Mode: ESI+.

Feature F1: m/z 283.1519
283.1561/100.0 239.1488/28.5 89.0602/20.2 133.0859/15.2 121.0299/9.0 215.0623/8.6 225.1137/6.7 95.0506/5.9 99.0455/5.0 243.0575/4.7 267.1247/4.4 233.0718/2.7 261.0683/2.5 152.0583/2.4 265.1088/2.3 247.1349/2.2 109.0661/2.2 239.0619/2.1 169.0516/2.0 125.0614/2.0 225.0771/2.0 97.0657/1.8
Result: Fragments with one fitting formula: 133.0859 C6H13O3+, 89.0602 C4H9O2+. Retention time: 1.2 min.

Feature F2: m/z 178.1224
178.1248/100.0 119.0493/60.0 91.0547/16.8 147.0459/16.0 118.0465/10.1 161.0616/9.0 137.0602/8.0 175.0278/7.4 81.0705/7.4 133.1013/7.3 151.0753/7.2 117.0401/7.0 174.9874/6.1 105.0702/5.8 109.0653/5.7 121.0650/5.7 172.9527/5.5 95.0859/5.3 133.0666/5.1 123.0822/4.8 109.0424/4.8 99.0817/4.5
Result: Tentative formulas, best first: C11H16NO+, score 0.43. Mass differences fit CH3NO to 133.1013, C3H9N to 119.0493. Fragments with one fitting formula: 133.1013 C10H13+, 121.0650 C8H9O+, 109.0653 C7H9O+, 105.0702 C8H9+, 95.0859 C7H11+, 91.0547 C7H7+, 81.0705 C6H9+. Retention time: 1.2 min.

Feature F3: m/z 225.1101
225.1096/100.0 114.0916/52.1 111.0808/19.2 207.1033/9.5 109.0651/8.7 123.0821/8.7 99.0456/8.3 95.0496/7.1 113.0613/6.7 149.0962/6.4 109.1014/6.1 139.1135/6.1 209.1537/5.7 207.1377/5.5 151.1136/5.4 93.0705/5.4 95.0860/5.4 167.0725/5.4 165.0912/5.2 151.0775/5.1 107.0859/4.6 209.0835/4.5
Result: Ion formula probably C10H18NaO4+. This scan alone may not settle the call. Retention time: 1.2 min.

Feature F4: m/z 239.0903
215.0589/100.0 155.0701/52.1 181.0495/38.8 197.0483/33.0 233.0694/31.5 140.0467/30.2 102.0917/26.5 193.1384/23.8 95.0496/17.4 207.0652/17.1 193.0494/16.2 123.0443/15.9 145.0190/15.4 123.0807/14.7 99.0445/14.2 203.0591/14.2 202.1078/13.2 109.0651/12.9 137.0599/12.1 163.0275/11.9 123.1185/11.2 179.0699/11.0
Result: Ion formula probably C12H15O5+. This scan alone may not settle the call. Much of the strong signal is not assigned to this ion. Retention time: 1.2 min.

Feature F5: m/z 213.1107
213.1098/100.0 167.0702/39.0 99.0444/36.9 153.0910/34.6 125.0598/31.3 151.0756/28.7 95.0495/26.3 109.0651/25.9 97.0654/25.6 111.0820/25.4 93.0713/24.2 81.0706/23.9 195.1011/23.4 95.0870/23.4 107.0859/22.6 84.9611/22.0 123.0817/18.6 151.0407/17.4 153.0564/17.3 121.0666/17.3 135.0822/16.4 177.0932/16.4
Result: Ion formula probably C9H18NaO4+. This spectrum alone may not be enough to confirm it. Retention time: 1.2 min.

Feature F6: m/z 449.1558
147.0763/100.0[C5H11N2O3+] 130.0499/72.7[C5H8NO3+] 303.0859/55.6[C16H15O6+ loss of C5H10N2O3] 151.0388/27.5[C8H7O3+] 84.0458/14.0 304.0911/9.5 139.0391/9.4[C7H7O3+] 123.0456/9.3 181.0514/6.0 131.0546/4.9 101.0721/3.3 148.0813/3.0 165.0562/2.8 147.0455/2.5 193.0509/2.2
Result: Likely formula C21H24N2O9 ([M+H]+, ion C21H25N2O9+). Retention time: 1.2 min.
Structure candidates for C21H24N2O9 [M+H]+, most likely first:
  NC(=O)CCC(NCc1c(O)cc(O)c2c1OC(c1ccc(O)c(O)c1)C(O)C2)C(=O)O (in silico) (0.15)
  none of these (0.85)

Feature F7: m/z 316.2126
316.2116/100.0[precursor] 216.1229/78.3[C10H18NO4+ loss of C6H12O] 159.0655/18.9[C7H11O4+ loss of C9H19NO] 176.0919/18.8[C7H14NO4+ loss of C9H16O] 87.0446/18.0[C4H7O2+] 150.0651/12.0 149.0616/10.0 217.1295/9.6 84.0822/8.7 141.0926/8.1 102.0927/7.4 99.0456/7.0 86.0978/6.3 115.0402/5.8 97.0660/3.5 85.0297/3.3 155.0721/3.2 123.1183/2.7 85.0657/2.6 123.0819/2.3 175.0983/2.3 95.0502/2.2
Result: Likely formula C16H29NO5 ([M+H]+, ion C16H30NO5+). This scan alone may not settle the call. Retention time: 1.2 min.
Structure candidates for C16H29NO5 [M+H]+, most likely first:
  COC(=O)CCC(=O)OCCN1C(C)(C)CC(O)CC1(C)C (0.40)
  C=C(CC(=O)OC)OOCCN1C(C)(C)CC(O)CC1(C)C (0.05)
  COC(=O)CCC(=O)OCCN1C(C)(C)CCC(O)C1(C)C (0.03)
  none of these (0.52)

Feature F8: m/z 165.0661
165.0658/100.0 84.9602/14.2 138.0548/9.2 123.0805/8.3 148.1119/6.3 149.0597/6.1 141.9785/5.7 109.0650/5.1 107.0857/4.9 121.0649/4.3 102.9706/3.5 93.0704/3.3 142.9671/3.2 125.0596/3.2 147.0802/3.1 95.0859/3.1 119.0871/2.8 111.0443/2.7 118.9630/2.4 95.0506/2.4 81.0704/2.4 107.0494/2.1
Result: Ion formula probably C8H9N2O2+. Retention time: 1.2 min.

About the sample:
Source given for the study: Bike
MS platform: Q Exactive
Preparation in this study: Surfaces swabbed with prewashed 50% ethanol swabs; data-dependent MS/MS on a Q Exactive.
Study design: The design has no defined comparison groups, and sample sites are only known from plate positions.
Extract: 50% ethanol swab
Material: swab of bike, helmet or lock surface
Setting: bike and helmet surfaces
Dataset: Wide MS Course Human Habitat Group 1
